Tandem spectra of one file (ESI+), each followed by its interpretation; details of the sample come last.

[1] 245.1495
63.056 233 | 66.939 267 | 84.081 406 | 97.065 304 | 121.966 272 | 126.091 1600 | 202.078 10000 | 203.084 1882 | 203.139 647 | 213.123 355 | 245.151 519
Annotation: Composition C11H21N2O4+; not identified further. Another ion of the same compound would help confirm this. Some main peaks are unassigned, so the spectrum may be mixed. RT = 154 s

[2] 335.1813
60.051 266 | 64.094 278 | 74.041 306 | 86.097 275 | 98.060 496 = C5H8NO+ | 111.952 257 | 122.132 241 | 124.844 273 | 126.055 2074 = C6H8NO2+ | 138.055 10000 = C7H8NO2+ | 144.065 2083 = C6H10NO3+ | 153.172 280 | 153.197 406 | 168.066 5469 = C8H10NO3+ | 176.071 272 | 186.076 6094 = C8H12NO4+ | 186.858 258 | 188.199 279 | 202.078 9565 | 203.084 1677 | 276.062 286 | 289.080 250 | 290.123 7671 = C12H20NO7+ | 292.169 271 | 335.182 366 = precursor
Annotation: Best ion formula, uncertain: C14H27N2O7+. Estimated probability 0.77. RT = 152 s

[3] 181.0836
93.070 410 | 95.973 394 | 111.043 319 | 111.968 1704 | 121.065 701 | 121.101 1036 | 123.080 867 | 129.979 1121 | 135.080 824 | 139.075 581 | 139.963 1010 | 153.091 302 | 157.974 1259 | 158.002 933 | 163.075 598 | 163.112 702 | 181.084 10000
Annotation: Best ion formula, uncertain: C8H14NaO3+. This spectrum alone may not be enough to confirm it. RT = 157 s

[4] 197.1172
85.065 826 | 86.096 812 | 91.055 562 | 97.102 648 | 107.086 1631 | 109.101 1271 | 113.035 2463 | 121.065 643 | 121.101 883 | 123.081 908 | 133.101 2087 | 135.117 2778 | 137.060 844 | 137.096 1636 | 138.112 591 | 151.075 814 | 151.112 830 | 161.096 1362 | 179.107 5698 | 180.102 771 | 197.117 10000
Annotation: Precursor loses H2O to 179.107, 2 H2O to 161.096, C2H4O2 to 137.096, CH2O2 + H2O to 133.101. Low-mass fragments fit 151.112 C10H15O+, 151.075 C9H11O2+, 137.096 C9H13O+, 137.060 C8H9O2+, 135.117 C10H15+, 133.101 C10H13+, 123.081 C8H11O+, 121.101 C9H13+, 121.065 C8H9O+, 109.101 C8H13+, 107.086 C8H11+, 97.102 C7H13+, 91.055 C7H7+, 86.096 C5H12N+, 85.065 C5H9O+. No confident formula. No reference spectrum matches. RT = 157 s

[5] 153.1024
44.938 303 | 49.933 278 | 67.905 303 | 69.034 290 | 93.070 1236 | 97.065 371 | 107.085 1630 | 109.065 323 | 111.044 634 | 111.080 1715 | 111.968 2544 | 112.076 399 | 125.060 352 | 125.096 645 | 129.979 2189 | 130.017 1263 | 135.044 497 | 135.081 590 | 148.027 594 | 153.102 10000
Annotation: Best ion formula, uncertain: C8H13N2O+. This spectrum alone may not be enough to confirm it. RT = 149 s

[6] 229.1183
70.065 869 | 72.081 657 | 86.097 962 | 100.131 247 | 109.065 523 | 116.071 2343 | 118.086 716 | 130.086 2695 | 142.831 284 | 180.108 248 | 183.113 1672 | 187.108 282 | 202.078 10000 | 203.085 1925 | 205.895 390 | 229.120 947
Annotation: Composition C10H17N2O4+; not identified further. A better scan would help confirm this. Some main peaks are unassigned, so the spectrum may be mixed. RT = 148 s

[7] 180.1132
72.963 668 | 97.101 1034 = C7H13+ | 102.039 751 | 120.081 1161 = C8H10N+ | 152.070 630 | 152.119 718 = C8H14N3+ | 160.087 652 | 162.128 916 | 163.087 4871 = C9H11N2O+ | 174.985 1327 | 177.808 621 | 180.113 10000 = precursor
Annotation: Ion C9H14N3O+, likely [M+H]+ of C9H13N3O; structure open. Estimated probability 0.84. RT = 153 s.
Chance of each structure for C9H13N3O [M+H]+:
  CC1C(CN)=CC=C2NC(=O)NC21: 0.09
  6-(2-aminocyclopentyl)-1H-pyrimidin-2-one, NC1CCCC1c1ccnc(=O)[nH]1: 0.09
  2-(4-aminophenyl)ethylurea, NC(=O)NCCc1ccc(N)cc1 (in silico): 0.04
  other: 0.78

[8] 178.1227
46.952 373 | 58.065 330 = C3H8N+ | 83.086 695 = C6H11+ | 88.022 1433 | 97.101 1231 = C7H13+ | 99.927 365 | 119.049 569 = C8H7O+ | 125.096 748 = C8H13O+ | 132.081 735 = C9H10N+ | 141.908 356 | 150.808 349 | 160.076 387 | 160.112 332 = C11H14N+ | 178.123 10000 = precursor
Annotation: Ion C11H16NO+, likely [M+H]+ of C11H15NO; structure open. Estimated probability 0.81. RT = 152 s

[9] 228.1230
80.050 374 = C5H6N+ | 88.039 1092 = C3H6NO2+ | 88.932 114 | 91.955 154 | 95.085 424 = C7H11+ | 99.080 213 | 102.055 140 | 114.971 688 | 122.096 2180 = C8H12N+ | 123.081 300 = C8H11O+ | 126.055 833 = C6H8NO2+ | 150.091 728 = C9H12NO+ | 151.075 113 | 155.927 110 | 163.940 1216 | 168.102 6621 = C9H14NO2+ | 181.951 869 | 182.118 575 = C10H16NO2+ | 186.956 961 | 202.078 3896 | 203.085 689 | 204.967 315 | 210.112 439 = C11H16NO3+ | 228.123 10000 = precursor
Annotation: Ion C11H18NO4+, likely [M+H]+ of C11H17NO4; structure open. Estimated probability 0.75. RT = 144 s

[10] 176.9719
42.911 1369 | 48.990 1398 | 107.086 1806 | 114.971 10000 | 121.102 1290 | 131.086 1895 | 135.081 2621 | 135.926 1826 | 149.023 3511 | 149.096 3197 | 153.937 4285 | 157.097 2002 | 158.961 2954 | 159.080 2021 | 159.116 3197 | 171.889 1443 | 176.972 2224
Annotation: Precursor loses H2O to 158.961. No confident formula. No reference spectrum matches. RT = 155 s

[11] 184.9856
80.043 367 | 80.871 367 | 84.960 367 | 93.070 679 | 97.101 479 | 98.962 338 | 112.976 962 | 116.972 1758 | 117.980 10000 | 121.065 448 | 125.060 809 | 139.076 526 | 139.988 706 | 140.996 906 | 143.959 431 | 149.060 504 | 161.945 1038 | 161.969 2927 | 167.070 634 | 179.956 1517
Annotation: Reads as inorganic or metal-containing ion. Estimated probability 0.80. RT = 146 s

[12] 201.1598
86.060 1844 = C4H8NO+ | 95.086 577 = C7H11+ | 114.972 1172 | 115.123 8242 = C6H15N2+ | 119.085 568 = C9H11+ | 123.081 1160 = C8H11O+ | 132.959 521 | 137.097 638 = C9H13O+ | 141.071 461 | 151.075 754 | 155.975 1255 | 156.983 1096 | 159.964 434 | 164.117 476 | 165.091 443 | 177.956 1340 | 181.221 463 | 201.159 10000 = precursor
Annotation: Ion C10H21N2O2+, likely [M+H]+ of C10H20N2O2; structure open. Estimated probability 0.73. RT = 145 s

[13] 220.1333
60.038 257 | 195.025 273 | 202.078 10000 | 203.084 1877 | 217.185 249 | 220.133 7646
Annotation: Best ion formula, uncertain: C13H18NO2+. Some main peaks are unassigned, so the spectrum may be mixed. RT = 149 s

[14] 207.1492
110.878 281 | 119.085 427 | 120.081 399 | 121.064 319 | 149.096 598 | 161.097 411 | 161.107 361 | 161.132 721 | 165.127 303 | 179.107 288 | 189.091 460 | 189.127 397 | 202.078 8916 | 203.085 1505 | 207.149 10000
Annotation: Low-mass fragments fit 161.132 C12H17+, 149.096 C10H13O+. No confident formula. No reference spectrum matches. RT = 158 s

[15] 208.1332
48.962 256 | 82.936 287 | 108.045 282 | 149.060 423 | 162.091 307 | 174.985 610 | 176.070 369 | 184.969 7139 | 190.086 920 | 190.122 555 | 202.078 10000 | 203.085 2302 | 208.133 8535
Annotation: Best ion formula, uncertain: C12H18NO2+. This spectrum alone may not be enough to confirm it. Some main peaks are unassigned, so the spectrum may be mixed. RT = 144 s

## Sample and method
Listed for the study as a whole: Synechococcus, environmental samples
Acquired on: Orbitrap Exploris 480
Method: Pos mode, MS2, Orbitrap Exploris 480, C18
Material: algal extract only
Dataset: DOM Interlab Ring Trial LCMS - Lab 26
